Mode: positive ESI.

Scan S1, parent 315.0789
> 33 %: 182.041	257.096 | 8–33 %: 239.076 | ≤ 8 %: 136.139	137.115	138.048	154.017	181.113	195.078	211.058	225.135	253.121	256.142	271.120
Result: Composition C10H16N2NaO8+; not identified further. A better scan would help confirm this. Some main peaks are unassigned, so the spectrum may be mixed. Retention time: 4.4 min.

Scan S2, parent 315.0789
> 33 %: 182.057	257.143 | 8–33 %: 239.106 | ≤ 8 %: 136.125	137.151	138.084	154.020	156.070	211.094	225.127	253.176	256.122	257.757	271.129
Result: Tentative composition C10H16N2NaO8+. A better scan would help confirm this. Some main peaks are unassigned, so the spectrum may be mixed. Retention time: 4.2 min.

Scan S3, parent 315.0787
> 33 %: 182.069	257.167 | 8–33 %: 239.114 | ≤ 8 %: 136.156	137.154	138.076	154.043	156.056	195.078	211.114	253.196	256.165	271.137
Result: Tentative composition C10H16N2NaO8+. A better scan would help confirm this. Some main peaks are unassigned, so the spectrum may be mixed. Retention time: 4.4 min.

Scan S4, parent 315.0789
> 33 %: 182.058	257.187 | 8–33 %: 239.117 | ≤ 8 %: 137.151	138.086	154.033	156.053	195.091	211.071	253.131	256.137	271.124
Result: Tentative composition C10H16N2NaO8+. A better scan would help confirm this. Some main peaks are unassigned, so the spectrum may be mixed. Retention time: 4.2 min.

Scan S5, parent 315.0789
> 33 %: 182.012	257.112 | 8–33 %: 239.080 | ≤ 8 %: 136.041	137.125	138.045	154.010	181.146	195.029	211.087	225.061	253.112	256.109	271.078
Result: Composition C10H16N2NaO8+; not identified further. A better scan would help confirm this. Some main peaks are unassigned, so the spectrum may be mixed. Retention time: 4.2 min.

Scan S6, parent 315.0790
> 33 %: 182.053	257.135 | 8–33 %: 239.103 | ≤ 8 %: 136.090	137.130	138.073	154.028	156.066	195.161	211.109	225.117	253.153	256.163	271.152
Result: Tentative composition C10H16N2NaO8+. A better scan would help confirm this. Some main peaks are unassigned, so the spectrum may be mixed. Retention time: 4.3 min.

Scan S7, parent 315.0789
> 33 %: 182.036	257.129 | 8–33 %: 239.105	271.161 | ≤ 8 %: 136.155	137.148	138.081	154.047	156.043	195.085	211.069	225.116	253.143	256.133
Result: Tentative composition C10H16N2NaO8+. A better scan would help confirm this. Some main peaks are unassigned, so the spectrum may be mixed. Retention time: 4.3 min.

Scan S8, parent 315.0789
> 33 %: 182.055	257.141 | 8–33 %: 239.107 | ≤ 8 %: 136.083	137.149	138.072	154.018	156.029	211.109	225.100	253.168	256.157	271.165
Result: Tentative composition C10H16N2NaO8+. A better scan would help confirm this. Some main peaks are unassigned, so the spectrum may be mixed. Retention time: 4.5 min.

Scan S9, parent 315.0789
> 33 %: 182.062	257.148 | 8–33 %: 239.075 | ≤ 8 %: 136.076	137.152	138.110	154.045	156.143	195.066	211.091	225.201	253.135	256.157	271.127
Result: Tentative composition C10H16N2NaO8+. A better scan would help confirm this. Some main peaks are unassigned, so the spectrum may be mixed. Retention time: 4.5 min.

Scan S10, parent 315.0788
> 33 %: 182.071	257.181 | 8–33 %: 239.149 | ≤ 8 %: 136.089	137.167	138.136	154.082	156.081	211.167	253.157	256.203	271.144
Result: Tentative composition C10H16N2NaO8+. A better scan would help confirm this. Some main peaks are unassigned, so the spectrum may be mixed. Retention time: 4.2 min.

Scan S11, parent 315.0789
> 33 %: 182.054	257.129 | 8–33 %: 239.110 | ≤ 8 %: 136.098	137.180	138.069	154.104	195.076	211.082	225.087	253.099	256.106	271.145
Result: Tentative composition C10H16N2NaO8+. A better scan would help confirm this. Some main peaks are unassigned, so the spectrum may be mixed. Retention time: 4.5 min.

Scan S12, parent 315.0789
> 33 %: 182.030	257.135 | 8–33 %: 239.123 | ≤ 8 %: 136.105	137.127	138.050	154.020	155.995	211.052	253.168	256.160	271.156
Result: Tentative composition C10H16N2NaO8+. A better scan would help confirm this. Some main peaks are unassigned, so the spectrum may be mixed. Retention time: 4.4 min.

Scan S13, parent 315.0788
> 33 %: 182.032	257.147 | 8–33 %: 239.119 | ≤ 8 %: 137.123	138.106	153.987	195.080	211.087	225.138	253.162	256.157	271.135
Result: Tentative composition C10H16N2NaO8+. A better scan would help confirm this. Some main peaks are unassigned, so the spectrum may be mixed. Retention time: 4.2 min.

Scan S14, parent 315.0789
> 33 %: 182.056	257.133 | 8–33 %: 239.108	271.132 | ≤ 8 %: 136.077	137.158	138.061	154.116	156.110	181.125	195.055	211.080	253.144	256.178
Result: Tentative composition C10H16N2NaO8+. A better scan would help confirm this. Some main peaks are unassigned, so the spectrum may be mixed. Retention time: 4.4 min.

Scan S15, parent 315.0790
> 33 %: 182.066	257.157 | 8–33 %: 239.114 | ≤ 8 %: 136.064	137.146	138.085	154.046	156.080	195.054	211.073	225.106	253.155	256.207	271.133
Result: Tentative composition C10H16N2NaO8+. A better scan would help confirm this. Some main peaks are unassigned, so the spectrum may be mixed. Retention time: 4.5 min.

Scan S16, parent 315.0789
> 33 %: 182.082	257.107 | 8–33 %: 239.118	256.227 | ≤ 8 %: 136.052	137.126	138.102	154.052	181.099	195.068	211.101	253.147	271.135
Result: Composition C10H16N2NaO8+; not identified further. A better scan would help confirm this. Some main peaks are unassigned, so the spectrum may be mixed. Retention time: 4.3 min.

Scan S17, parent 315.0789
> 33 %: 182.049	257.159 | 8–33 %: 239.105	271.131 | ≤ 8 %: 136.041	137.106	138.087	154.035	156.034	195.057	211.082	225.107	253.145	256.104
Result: Tentative composition C10H16N2NaO8+. A better scan would help confirm this. Some main peaks are unassigned, so the spectrum may be mixed. Retention time: 4.3 min.

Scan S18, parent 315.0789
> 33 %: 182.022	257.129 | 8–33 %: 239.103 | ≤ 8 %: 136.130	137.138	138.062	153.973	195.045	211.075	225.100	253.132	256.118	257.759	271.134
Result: Tentative composition C10H16N2NaO8+. A better scan would help confirm this. Some main peaks are unassigned, so the spectrum may be mixed. Retention time: 4.6 min.

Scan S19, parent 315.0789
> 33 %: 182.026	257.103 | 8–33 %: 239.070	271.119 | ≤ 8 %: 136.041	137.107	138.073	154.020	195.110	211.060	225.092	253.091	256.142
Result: Composition C10H16N2NaO8+; not identified further. A better scan would help confirm this. Some main peaks are unassigned, so the spectrum may be mixed. Retention time: 4.5 min.

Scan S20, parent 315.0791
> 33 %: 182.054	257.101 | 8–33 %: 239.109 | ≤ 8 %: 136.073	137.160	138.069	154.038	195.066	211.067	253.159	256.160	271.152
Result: Tentative composition C10H16N2NaO8+. A better scan would help confirm this. Some main peaks are unassigned, so the spectrum may be mixed. Retention time: 4.6 min.

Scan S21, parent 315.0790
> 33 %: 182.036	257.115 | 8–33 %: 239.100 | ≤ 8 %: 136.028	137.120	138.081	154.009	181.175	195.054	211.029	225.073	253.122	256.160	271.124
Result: Tentative composition C10H16N2NaO8+. A better scan would help confirm this. Some main peaks are unassigned, so the spectrum may be mixed. Retention time: 4.6 min.

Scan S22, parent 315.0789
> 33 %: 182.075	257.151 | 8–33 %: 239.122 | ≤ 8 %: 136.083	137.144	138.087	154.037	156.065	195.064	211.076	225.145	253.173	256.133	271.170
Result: Tentative composition C10H16N2NaO8+. A better scan would help confirm this. Some main peaks are unassigned, so the spectrum may be mixed. Retention time: 4.4 min.

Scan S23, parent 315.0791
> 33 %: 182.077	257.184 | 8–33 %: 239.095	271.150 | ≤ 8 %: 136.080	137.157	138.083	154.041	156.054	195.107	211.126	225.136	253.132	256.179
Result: Tentative composition C10H16N2NaO8+. A better scan would help confirm this. Some main peaks are unassigned, so the spectrum may be mixed. Retention time: 4.5 min.

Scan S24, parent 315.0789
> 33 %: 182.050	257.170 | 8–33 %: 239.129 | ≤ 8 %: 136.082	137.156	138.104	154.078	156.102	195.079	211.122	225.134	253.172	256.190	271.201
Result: Tentative composition C10H16N2NaO8+. A better scan would help confirm this. Some main peaks are unassigned, so the spectrum may be mixed. Retention time: 4.3 min.

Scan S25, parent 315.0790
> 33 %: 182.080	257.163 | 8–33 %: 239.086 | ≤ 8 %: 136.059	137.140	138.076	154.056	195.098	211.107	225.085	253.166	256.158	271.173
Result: Tentative composition C10H16N2NaO8+. A better scan would help confirm this. Some main peaks are unassigned, so the spectrum may be mixed. Retention time: 4.6 min.

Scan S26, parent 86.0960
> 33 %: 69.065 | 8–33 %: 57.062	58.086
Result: Tentative composition C5H12N+. Some main peaks are unassigned, so the spectrum may be mixed. Retention time: 4.5 min.

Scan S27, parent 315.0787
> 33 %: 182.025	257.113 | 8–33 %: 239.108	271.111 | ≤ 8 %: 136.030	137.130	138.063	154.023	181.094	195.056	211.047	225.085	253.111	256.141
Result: Tentative composition C10H16N2NaO8+. A better scan would help confirm this. Some main peaks are unassigned, so the spectrum may be mixed. Retention time: 4.4 min.

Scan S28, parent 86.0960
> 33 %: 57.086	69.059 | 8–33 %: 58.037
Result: Tentative composition C5H12N+. A better scan would help confirm this. Retention time: 4.6 min.

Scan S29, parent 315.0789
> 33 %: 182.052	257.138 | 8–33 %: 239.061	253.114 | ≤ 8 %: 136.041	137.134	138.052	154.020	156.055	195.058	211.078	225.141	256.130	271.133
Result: Tentative composition C10H16N2NaO8+. A better scan would help confirm this. Some main peaks are unassigned, so the spectrum may be mixed. Retention time: 4.3 min.

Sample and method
Instrument: LTQ Orbitrap Velos (Thermo Scientific)
Preparation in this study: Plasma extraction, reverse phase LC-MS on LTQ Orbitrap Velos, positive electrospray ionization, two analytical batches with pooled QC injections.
Run type: pooled QC
Data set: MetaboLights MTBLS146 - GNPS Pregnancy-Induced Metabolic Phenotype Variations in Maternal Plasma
